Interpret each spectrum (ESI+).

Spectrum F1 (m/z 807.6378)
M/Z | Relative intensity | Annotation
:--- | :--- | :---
747.5688 | 100 | C45H80O6P+ (loss of C2H8N2)
748.5365 | 62 | 
184.0498 | 48 | 
789.6448 | 12 | 
623.5299 | 7 | C37H72N2O3P+
624.5759 | 5 | 
What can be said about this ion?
Probably SM 42:5;O2, C47H87N2O6P, as [M+H]+. This scan alone may not settle the call. RT = 1199 s

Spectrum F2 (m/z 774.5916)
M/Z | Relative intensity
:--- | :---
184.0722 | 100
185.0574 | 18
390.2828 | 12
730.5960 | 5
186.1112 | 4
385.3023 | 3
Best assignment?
Best ion formula, uncertain: C43H83NO8P+. The selected precursor is its M+2 isotope peak. RT = 1200 s

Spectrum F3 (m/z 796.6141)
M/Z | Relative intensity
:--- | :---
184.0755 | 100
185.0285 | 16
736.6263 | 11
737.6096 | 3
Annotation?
Tentatively the lipid PC O-38:5 (C46H84NO7P, [M+H]+). The selected precursor is its M+2 isotope peak. RT = 1202 s

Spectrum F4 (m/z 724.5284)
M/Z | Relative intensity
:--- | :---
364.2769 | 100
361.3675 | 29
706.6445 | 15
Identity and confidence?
Best ion formula, uncertain: C41H75NO7P+. This scan alone may not settle the call. RT = 1210 s

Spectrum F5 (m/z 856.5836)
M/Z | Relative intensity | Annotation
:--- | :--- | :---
673.5186 | 100 | 
146.9823 | 36 | C2H5NaO4P+
651.5369 | 19 | C43H71O4+
797.5123 | 16 | C45H75NaO8P+ (loss of C3H9N)
674.5246 | 10 | 
513.2394 | 4 | C27H39NaO6P+
What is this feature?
Tentatively the lipid PC 40:6 (C48H84NO8P, [M+Na]+). RT = 1212 s

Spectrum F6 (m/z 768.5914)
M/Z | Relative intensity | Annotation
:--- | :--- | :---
184.0739 | 100 | C5H15NO4P+
708.5836 | 92 | C43H81O5P+•
709.5662 | 31 | 
627.5776 | 22 | 
768.5927 | 8 | C44H83NO7P+ precursor
707.6089 | 8 | 
502.3441 | 6 | 
Identity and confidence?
Best ion formula, uncertain: C44H83NO7P+. Likely class: Glycerophospholipids. RT = 1215 s

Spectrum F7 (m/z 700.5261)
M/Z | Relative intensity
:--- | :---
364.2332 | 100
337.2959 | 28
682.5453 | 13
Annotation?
Best ion formula, uncertain: C39H75NO7P+. This scan alone may not settle the call. RT = 1229 s

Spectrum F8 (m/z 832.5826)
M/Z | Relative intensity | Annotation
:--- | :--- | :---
649.5190 | 100 | 
146.9823 | 41 | C2H5NaO4P+
773.5114 | 16 | C43H75NaO8P+ (loss of C3H9N)
627.5350 | 14 | 
341.3062 | 7 | C21H41O3+
832.5941 | 5 | C46H84NNaO8P+ precursor
Annotation?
Tentatively the lipid PC 38:4 (C46H84NO8P, [M+Na]+). RT = 1238 s

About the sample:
Species: Homo sapiens
MS platform: LTQ Velos ETD
Run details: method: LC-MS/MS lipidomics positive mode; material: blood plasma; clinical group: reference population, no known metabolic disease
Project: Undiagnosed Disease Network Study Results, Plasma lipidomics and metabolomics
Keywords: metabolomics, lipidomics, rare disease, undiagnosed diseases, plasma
